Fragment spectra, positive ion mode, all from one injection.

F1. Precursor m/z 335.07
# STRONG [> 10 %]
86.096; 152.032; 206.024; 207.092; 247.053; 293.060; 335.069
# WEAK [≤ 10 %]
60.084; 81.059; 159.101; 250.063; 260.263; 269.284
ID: Fragments with one fitting formula: 86.096 C5H12N+. No formula scored well. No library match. It comes off at 6.1 min.

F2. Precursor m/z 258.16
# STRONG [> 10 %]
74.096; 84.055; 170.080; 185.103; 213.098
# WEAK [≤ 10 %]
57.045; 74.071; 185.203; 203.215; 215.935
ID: Fragments with one fitting formula: 84.055 C3H6N3+, 74.096 C4H12N+, 74.071 C2H8N3+. No formula scored well. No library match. It comes off at 6.2 min.

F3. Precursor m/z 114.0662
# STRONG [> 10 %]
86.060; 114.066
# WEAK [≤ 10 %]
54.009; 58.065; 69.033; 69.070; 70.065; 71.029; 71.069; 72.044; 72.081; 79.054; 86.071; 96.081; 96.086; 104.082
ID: Fragments with one fitting formula: 86.071 C3H8N3+, 86.060 C4H8NO+, 70.065 C4H8N+, 69.070 C5H9+, 69.033 C4H5O+. No formula scored well. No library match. It comes off at 6.2 min.

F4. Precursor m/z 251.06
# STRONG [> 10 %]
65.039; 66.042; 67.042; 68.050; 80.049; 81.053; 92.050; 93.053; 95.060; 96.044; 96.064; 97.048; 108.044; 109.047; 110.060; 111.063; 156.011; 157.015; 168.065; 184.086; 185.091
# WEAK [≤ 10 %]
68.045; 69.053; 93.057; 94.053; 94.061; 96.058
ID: Fragments with one fitting formula: 108.044 C6H6NO+, 95.060 C5H7N2+, 92.050 C6H6N+, 80.049 C5H6N+, 65.039 C5H5+. No formula scored well. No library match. It comes off at 6.2 min.

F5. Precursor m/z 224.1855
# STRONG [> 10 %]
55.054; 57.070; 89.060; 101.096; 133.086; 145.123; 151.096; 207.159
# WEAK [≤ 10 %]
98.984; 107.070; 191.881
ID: Fragments with one fitting formula: 107.070 C4H11O3+. No formula scored well. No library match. It comes off at 6.2 min.

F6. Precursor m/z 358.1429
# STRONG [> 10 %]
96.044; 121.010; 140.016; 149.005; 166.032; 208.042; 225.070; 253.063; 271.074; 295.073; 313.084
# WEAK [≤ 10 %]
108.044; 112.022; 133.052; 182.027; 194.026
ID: Fragments with one fitting formula: 108.044 C6H6NO+, 96.044 C5H6NO+. No formula scored well. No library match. It comes off at 6.2 min.

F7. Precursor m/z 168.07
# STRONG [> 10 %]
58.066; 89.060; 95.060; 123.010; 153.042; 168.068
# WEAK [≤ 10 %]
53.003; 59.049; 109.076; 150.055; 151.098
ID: Fragments with one fitting formula: 109.076 C6H9N2+, 95.060 C5H7N2+, 89.060 C4H9O2+, 59.049 C3H7O+. No formula scored well. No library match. It comes off at 6.2 min.

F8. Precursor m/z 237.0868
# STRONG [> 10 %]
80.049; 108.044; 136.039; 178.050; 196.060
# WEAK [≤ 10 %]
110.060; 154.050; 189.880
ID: Fragments with one fitting formula: 154.050 C7H8NO3+, 108.044 C6H6NO+, 80.049 C5H6N+. No formula scored well. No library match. It comes off at 6.2 min.

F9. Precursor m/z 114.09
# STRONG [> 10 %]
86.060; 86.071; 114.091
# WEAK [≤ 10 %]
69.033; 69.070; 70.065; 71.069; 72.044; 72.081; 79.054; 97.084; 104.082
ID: Fragments with one fitting formula: 86.071 C3H8N3+, 86.060 C4H8NO+, 72.081 C4H10N+, 70.065 C4H8N+, 69.033 C4H5O+. No formula scored well. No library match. It comes off at 6.2 min.

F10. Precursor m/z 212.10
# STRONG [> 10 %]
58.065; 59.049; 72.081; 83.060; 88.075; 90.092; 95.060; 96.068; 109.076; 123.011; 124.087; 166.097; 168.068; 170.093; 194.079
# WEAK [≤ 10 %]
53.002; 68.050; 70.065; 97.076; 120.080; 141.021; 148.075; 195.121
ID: Fragments with one fitting formula: 90.092 C4H12NO+, 88.075 C4H10NO+, 83.060 C4H7N2+, 72.081 C4H10N+, 58.065 C3H8N+. No formula scored well. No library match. It comes off at 6.2 min.

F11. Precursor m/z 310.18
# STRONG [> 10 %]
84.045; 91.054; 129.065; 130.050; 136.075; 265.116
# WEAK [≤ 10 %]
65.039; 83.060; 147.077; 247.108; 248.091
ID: Fragments with one fitting formula: 147.077 C5H11N2O3+, 136.075 C8H10NO+, 91.054 C7H7+, 84.045 C4H6NO+, 83.060 C4H7N2+. No formula scored well. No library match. It comes off at 6.2 min.

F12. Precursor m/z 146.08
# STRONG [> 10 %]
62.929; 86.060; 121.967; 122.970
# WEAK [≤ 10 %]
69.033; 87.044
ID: Fragments with one fitting formula: 87.044 C4H7O2+, 86.060 C4H8NO+. No formula scored well. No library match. It comes off at 6.3 min.

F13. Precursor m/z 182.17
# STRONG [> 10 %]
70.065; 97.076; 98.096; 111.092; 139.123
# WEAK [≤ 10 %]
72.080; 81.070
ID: No formula scored well. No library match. It comes off at 6.3 min.

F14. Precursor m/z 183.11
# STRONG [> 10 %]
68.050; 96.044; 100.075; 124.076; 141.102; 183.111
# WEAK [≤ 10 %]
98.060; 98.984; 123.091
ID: Fragments with one fitting formula: 141.102 C7H13N2O+, 100.075 C5H10NO+. No formula scored well. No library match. It comes off at 6.3 min.

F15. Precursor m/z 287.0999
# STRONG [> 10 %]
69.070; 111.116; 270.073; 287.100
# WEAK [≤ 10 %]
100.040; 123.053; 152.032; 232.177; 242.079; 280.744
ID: Fragments with one fitting formula: 69.070 C5H9+. No formula scored well. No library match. It comes off at 6.3 min.

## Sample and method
Organism or sample type: Homo sapiens
Instrument: Q Exactive
Sample: material: urine; smoking: NonSmoker; method: pHILIC, Q Exactive, positive mode MS/MS; clinical group: resistant hypertension patients; extract: chloroform/methanol/water (1:3:1)
Study: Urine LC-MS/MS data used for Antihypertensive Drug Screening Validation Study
